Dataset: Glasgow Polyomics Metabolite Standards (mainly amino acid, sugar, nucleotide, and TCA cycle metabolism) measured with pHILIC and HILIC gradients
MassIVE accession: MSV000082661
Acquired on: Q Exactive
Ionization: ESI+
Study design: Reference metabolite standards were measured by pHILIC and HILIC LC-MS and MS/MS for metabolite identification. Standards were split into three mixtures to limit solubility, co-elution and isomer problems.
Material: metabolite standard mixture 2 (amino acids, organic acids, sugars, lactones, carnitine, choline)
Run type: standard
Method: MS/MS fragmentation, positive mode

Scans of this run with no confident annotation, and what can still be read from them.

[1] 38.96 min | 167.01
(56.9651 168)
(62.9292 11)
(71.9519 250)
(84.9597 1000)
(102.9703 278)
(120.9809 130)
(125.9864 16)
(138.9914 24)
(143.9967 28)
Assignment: Reads as inorganic or metal-containing ion.

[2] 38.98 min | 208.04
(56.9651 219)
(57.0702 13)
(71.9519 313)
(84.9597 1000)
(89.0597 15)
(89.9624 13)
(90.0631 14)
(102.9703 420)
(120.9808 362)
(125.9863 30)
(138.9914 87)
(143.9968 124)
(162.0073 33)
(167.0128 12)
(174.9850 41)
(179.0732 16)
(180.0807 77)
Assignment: Reads as inorganic or metal-containing ion.

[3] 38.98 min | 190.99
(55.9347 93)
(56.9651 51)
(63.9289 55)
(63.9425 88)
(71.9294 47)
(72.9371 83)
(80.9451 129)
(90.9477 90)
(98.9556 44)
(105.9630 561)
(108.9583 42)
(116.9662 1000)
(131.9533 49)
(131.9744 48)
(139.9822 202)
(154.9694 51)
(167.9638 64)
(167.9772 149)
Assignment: Reads as inorganic or metal-containing ion.
